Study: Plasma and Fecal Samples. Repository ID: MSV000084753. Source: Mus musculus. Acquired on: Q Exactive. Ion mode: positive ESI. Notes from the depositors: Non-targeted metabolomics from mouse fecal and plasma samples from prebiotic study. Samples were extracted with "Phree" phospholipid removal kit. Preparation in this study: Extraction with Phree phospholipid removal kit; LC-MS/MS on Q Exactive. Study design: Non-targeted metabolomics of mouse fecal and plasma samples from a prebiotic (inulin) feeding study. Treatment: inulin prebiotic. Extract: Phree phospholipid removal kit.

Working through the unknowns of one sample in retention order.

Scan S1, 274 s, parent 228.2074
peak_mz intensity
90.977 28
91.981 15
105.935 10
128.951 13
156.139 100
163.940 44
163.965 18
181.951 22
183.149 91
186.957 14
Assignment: Likely inorganic or metal-containing ion. This scan alone may not settle the call.

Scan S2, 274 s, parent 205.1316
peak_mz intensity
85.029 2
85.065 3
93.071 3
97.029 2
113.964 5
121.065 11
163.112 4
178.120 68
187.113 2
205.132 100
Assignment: Composition C10H18N2NaO+; not identified further. This scan alone may not settle the call.
Annotated peaks: 85.065 = C5H9O+ | 93.071 = C7H9+ | 121.065 = C8H9O+ | 178.120 = C9H17NNaO+ | 205.132 = C10H18N2NaO+ precursor

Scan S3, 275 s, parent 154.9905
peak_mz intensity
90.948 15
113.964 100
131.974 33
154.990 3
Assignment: Likely inorganic or metal-containing ion.

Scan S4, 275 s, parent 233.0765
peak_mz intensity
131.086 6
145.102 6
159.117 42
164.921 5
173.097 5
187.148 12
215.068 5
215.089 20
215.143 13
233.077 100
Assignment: Small ions: 145.102 C11H13+.

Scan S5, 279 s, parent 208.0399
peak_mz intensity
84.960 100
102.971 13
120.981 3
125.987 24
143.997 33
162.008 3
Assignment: Probably not a sample metabolite as such: calcium adduct ion, CaC7H10N3O2+.

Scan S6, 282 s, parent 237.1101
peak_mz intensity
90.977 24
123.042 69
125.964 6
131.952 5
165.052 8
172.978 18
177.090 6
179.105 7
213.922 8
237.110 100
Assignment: Best ion formula, uncertain: C11H18NaO4+. This ion alone may not settle the call.
Annotated peaks: 123.042 = C5H8NaO2+ | 165.052 = C7H10NaO3+ | 177.090 = C9H14NaO2+ | 179.105 = C9H16NaO2+ | 237.110 = C11H18NaO4+ precursor

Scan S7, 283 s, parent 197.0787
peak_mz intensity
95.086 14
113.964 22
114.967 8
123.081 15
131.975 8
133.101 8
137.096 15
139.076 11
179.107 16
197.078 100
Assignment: Best ion formula, uncertain: C8H14NaO4+.

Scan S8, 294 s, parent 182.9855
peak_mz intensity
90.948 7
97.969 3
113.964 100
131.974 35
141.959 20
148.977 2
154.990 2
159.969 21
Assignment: Likely inorganic or metal-containing ion.

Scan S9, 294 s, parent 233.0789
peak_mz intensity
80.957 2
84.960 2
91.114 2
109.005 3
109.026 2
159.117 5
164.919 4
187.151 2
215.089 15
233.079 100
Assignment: Best ion formula, uncertain: C11H14NaO4+. This scan alone may not settle the call.

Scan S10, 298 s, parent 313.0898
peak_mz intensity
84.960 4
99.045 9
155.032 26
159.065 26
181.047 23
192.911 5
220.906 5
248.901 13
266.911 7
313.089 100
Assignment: Losses from the precursor: C5H8O4 to 181.047. Small ions: 159.065 C7H11O4+, 99.045 C5H7O2+. Candidate ion formulas, none certain: C12H18NaO8+, score 0.19.

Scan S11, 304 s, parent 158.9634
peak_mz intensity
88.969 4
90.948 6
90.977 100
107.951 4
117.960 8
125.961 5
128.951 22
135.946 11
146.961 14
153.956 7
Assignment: Likely inorganic or metal-containing ion.

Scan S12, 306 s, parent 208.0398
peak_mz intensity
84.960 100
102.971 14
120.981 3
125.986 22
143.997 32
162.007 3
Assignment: Probably not a sample metabolite as such: calcium adduct ion, CaC7H10N3O2+.

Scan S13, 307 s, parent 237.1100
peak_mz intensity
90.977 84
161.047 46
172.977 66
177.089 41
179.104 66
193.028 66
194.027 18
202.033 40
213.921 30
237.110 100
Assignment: Best ion formula, uncertain: C11H18NaO4+. This scan alone may not settle the call.

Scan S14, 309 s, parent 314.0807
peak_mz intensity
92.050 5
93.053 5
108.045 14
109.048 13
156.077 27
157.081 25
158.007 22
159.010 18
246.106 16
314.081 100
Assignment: Small ions: 156.077 C6H10N3O2+, 108.045 C6H6NO+, 92.050 C6H6N+.

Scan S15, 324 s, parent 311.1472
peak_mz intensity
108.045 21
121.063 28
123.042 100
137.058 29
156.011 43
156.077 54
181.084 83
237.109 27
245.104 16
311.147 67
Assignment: Best ion formula, uncertain: C14H24NaO6+. This spectrum alone may not be enough to confirm it.
Annotated peaks: 121.063 = C6H10NaO+ | 123.042 = C5H8NaO2+ | 137.058 = C6H10NaO2+ | 181.084 = C8H14NaO3+ | 237.109 = C11H18NaO4+ | 311.147 = C14H24NaO6+ precursor

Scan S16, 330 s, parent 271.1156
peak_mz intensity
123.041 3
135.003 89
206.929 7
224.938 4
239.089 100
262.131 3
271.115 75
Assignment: Best ion formula, uncertain: C11H20NaO6+.
Annotated peaks: 239.089 = C10H16NaO5+ | 271.115 = C11H20NaO6+ precursor

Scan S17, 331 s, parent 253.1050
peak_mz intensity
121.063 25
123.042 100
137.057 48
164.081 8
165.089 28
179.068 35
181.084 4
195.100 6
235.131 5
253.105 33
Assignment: Best ion formula, uncertain: C11H18NaO5+.
Annotated peaks: 121.063 = C6H10NaO+ | 123.042 = C5H8NaO2+ | 137.057 = C6H10NaO2+ | 165.089 = C8H14NaO2+ | 179.068 = C8H12NaO3+ | 181.084 = C8H14NaO3+ | 195.100 = C9H16NaO3+ | 253.105 = C11H18NaO5+ precursor

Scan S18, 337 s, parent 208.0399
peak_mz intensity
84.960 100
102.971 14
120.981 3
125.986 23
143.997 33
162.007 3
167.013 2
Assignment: Probably not a sample metabolite as such: calcium adduct ion, CaC7H10N3O2+.

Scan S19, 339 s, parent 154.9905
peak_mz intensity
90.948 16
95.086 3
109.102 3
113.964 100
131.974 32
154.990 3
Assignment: Probably not a sample metabolite as such: iron adduct ion, FeC4H7N2O+.

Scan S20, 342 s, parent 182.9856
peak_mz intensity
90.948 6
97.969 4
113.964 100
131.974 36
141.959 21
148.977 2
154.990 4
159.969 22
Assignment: Likely inorganic or metal-containing ion.

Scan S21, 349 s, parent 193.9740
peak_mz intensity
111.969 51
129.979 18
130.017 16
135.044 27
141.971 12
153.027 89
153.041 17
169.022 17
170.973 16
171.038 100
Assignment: No annotation.

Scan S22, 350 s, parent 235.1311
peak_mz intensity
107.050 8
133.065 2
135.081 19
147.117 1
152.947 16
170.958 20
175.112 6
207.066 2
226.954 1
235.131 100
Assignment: Composition C12H20NaO3+; not identified further. This ion alone may not settle the call.

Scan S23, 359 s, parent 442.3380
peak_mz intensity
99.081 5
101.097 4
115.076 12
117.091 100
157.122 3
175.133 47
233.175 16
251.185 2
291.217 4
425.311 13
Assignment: [M+NH4]+ of C21H44O8, probably PPG (7), CC(O)COC(C)COC(C)COC(C)COC(C)COC(C)COC(C)CO. Likely class: Organooxygen compounds.
Annotated peaks: 99.081 = C6H11O+ | 115.076 = C6H11O2+ | 117.091 = C6H13O2+ | 175.133 = C9H19O3+ | 233.175 = C12H25O4+ | 425.311 = C21H45O8+
Candidates for C21H44O8 [M+NH4]+, with the chance of each: PPG (7), CC(O)COC(C)COC(C)COC(C)COC(C)COC(C)COC(C)CO (0.76) | CC(O)COCC(C)OCC(C)OCC(C)OCC(C)OCC(C)OCC(C)O (0.04) | other (0.20)

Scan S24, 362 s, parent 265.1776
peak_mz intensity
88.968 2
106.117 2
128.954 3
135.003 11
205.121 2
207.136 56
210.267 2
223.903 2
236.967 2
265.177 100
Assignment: Not annotated.

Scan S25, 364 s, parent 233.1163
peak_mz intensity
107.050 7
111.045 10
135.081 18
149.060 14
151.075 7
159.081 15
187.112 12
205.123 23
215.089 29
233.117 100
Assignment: Losses from the precursor: CH2O2 to 187.112. Small ions: 135.081 C9H11O+, 111.045 C6H7O2+, 107.050 C7H7O+.

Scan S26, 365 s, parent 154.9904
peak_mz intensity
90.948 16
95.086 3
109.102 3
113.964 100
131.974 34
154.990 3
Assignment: Probably not a sample metabolite as such: iron adduct ion, FeC4H7N2O+.

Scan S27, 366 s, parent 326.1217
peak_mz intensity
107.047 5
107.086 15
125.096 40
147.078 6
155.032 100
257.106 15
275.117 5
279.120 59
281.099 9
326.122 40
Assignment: Likely formula C13H21NO7 ([M+Na]+, ion C13H21NNaO7+).
Annotated peaks: 107.047 = C5H8NaO+ | 107.086 = C8H11+ | 125.096 = C8H13O+ | 147.078 = C8H12NaO+ | 155.032 = C5H8NaO4+ | 281.099 = C12H18NaO6+ | 326.122 = C13H21NNaO7+ precursor

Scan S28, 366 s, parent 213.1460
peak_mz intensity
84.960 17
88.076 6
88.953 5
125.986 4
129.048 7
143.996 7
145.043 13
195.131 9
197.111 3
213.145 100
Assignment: No confident match or formula.

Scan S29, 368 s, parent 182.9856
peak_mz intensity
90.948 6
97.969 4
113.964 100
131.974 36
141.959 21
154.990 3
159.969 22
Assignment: Likely inorganic or metal-containing ion.

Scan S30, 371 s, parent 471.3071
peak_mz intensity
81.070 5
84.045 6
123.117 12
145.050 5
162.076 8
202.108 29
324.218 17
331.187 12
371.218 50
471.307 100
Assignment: Best ion formula, uncertain: C24H43N2O7+.
Annotated peaks: 81.070 = C6H9+ | 84.045 = C4H6NO+ | 123.117 = C9H15+ | 145.050 = C6H9O4+ | 162.076 = C6H12NO4+ | 202.108 = C9H16NO4+ | 324.218 = C18H30NO4+ | 331.187 = C15H27N2O6+ | 371.218 = C18H31N2O6+ | 471.307 = C24H43N2O7+ precursor
